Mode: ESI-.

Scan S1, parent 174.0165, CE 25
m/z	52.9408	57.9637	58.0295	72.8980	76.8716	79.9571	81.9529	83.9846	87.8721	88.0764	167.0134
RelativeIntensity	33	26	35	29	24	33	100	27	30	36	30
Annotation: Reads as inorganic or metal-containing ion. RT = 5.3 min

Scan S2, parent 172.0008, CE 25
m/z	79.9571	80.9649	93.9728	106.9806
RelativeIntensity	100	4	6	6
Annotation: Reads as inorganic or metal-containing ion. RT = 5.3 min

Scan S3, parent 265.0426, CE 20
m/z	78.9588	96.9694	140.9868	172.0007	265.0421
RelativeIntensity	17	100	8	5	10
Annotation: Reads as inorganic or metal-containing ion. RT = 5.3 min

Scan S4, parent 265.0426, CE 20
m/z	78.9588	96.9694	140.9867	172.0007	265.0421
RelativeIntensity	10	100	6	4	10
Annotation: Reads as inorganic or metal-containing ion. RT = 5.3 min

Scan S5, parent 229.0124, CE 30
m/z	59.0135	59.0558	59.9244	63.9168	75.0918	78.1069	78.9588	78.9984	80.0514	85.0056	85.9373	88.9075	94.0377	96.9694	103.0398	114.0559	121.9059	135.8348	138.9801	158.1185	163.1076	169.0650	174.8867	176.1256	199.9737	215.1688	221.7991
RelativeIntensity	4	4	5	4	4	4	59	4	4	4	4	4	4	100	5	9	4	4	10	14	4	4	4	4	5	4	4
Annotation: Ion C5H10O8P-, likely [M-H]- of C5H11O8P; structure open. This scan alone may not settle the call. RT = 5.3 min.
Annotated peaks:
138.9801 = C2H4O5P- loss of C3H6O3
103.0398 = C4H7O3-
96.9694 = H2O4P-
78.9588 = O3P-
59.0135 = C2H3O2-
Structure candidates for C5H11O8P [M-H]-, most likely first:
Ribose 5-phosphate, O=P(O)(O)OCC1OC(O)C(O)C1O (27%)
ribose 1-phosphate, O=P(O)(O)OC1OC(CO)C(O)C1O (6%)
Ribose-5-phosphate, O=CC(O)C(O)C(O)COP(=O)(O)O (4%)
none of these (63%)

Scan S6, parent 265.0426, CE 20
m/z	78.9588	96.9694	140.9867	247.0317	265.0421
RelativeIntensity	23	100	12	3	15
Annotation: Reads as inorganic or metal-containing ion. RT = 5.4 min

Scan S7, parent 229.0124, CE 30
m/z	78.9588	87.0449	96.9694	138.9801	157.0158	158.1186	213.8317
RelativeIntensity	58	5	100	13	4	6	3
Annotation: Ion C5H10O8P-, likely [M-H]- of C5H11O8P; structure open. This scan alone may not settle the call. RT = 5.3 min.
Annotated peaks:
138.9801 = C2H4O5P- loss of C3H6O3
96.9694 = H2O4P-
87.0449 = C4H7O2-
78.9588 = O3P-
Structure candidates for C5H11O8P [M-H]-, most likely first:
Ribose-5-phosphate, O=CC(O)C(O)C(O)COP(=O)(O)O (24%)
Ribose 5-phosphate, O=P(O)(O)OCC1OC(O)C(O)C1O (9%)
ribose 1-phosphate, O=P(O)(O)OC1OC(CO)C(O)C1O (7%)
beta-Arabinose 1-phosphate, O=P(O)(O)OC1OCC(O)C(O)C1O (3%)
none of these (57%)

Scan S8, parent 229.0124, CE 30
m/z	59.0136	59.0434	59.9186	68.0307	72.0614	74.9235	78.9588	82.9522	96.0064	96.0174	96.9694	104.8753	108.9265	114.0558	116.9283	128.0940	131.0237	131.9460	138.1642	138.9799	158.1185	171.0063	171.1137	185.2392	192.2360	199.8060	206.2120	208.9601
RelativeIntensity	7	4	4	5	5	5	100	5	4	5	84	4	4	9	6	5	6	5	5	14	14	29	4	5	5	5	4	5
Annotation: Ion C5H10O8P-, likely [M-H]- of C5H11O8P; structure open. This scan alone may not settle the call. RT = 5.4 min.
Annotated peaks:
171.0063 = C3H8O6P- loss of C2H2O2
138.9799 = C2H4O5P- loss of C3H6O3
96.9694 = H2O4P-
78.9588 = O3P-
59.0136 = C2H3O2-
Structure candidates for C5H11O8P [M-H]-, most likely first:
Ribulose 5-phosphate, O=C(CO)C(O)C(O)COP(=O)(O)O (15%)
Ribose 5-phosphate, O=P(O)(O)OCC1OC(O)C(O)C1O (10%)
Ribose-5-phosphate, O=CC(O)C(O)C(O)COP(=O)(O)O (6%)
ribulose 1-phosphate, O=C(COP(=O)(O)O)C(O)C(O)CO (5%)
none of these (64%)

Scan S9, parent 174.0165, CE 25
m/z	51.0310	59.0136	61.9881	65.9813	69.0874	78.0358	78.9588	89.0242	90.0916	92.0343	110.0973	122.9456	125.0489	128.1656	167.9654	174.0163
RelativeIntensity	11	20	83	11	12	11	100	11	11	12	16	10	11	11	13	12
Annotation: No confident formula. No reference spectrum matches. RT = 5.4 min

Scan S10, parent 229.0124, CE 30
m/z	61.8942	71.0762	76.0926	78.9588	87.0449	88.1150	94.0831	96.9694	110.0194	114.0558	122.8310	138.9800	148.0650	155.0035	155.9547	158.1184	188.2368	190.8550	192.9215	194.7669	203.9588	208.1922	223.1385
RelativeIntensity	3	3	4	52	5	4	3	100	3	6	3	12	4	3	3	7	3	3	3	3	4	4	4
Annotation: Ion C5H10O8P-, likely [M-H]- of C5H11O8P; structure open. This scan alone may not settle the call. RT = 5.3 min.
Annotated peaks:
138.9800 = C2H4O5P- loss of C3H6O3
96.9694 = H2O4P-
87.0449 = C4H7O2-
78.9588 = O3P-
Structure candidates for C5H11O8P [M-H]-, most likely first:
Ribose 5-phosphate, O=P(O)(O)OCC1OC(O)C(O)C1O (10%)
2,4-dihydroxy-5-phosphonooxypentanoic acid, O=C(O)C(O)CC(O)COP(=O)(O)O (6%)
none of these (84%)

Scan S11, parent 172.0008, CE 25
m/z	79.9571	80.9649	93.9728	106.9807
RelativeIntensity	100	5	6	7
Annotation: Reads as inorganic or metal-containing ion. RT = 5.3 min

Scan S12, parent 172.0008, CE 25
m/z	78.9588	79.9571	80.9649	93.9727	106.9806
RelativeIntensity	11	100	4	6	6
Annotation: Reads as inorganic or metal-containing ion. RT = 5.4 min

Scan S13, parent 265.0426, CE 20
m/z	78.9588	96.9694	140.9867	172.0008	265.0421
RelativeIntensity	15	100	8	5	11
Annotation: Reads as inorganic or metal-containing ion. RT = 5.3 min

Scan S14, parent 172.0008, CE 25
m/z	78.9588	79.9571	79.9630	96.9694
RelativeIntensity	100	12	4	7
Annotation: Reads as inorganic or metal-containing ion. RT = 5.4 min

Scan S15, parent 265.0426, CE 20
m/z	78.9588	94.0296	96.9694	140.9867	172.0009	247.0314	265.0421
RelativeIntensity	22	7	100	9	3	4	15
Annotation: Reads as inorganic or metal-containing ion. RT = 5.4 min

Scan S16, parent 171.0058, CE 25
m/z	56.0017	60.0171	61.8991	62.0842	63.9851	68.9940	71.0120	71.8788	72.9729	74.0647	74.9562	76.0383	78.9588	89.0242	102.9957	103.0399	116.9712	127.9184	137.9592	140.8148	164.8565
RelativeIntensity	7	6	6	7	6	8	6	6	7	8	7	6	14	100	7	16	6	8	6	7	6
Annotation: No confident formula. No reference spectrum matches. RT = 5.3 min

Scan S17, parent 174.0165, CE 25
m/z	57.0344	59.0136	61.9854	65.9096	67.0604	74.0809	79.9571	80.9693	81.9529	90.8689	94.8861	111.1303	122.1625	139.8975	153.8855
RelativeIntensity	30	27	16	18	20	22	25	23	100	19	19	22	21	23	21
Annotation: Reads as inorganic or metal-containing ion. RT = 5.3 min

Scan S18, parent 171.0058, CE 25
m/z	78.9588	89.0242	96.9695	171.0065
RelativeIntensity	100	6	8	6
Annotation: Ion C3H8O6P-, likely [M-H]- of C3H9O6P; structure open. RT = 5.4 min.
Annotated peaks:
171.0065 = precursor
96.9695 = H2O4P- loss of C3H6O2
89.0242 = C3H5O3- loss of H3O3P
78.9588 = O3P- loss of C3H8O3
Structure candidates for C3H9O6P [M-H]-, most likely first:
Glycerol 3-phosphate, O=P(O)(O)OCC(O)CO (18%)
1,1-dihydroxypropan-2-yl dihydrogen phosphate, CC(OP(=O)(O)O)C(O)O (11%)
Glycerol 2-phosphate, O=P(O)(O)OC(CO)CO (8%)
1,2-dihydroxypropyl dihydrogen phosphate, CC(O)C(O)OP(=O)(O)O (5%)
2-hydroperoxypropyl dihydrogen phosphate, CC(COP(=O)(O)O)OO (4%)
none of these (54%)

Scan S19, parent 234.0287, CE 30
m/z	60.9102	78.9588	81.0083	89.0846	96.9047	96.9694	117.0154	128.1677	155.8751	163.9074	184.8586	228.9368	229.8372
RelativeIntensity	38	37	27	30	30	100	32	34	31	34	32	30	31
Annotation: Reads as inorganic or metal-containing ion. RT = 5.3 min

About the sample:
Sample origin: Mus musculus
Mass spectrometer: Thermo Scientific Orbitrap Fusion
Run details: time: 2 days; method: hexose and pentose phosphate analysis with 13C yeast extract standard; treatment: water (control); genotype: Gpd2 knockout; material: liver; chromatography: Reversed phase; Acquity Premier HSS T3 column with VanGuard FIT (150 x 2.1 mm, 1.8 µm)
Title: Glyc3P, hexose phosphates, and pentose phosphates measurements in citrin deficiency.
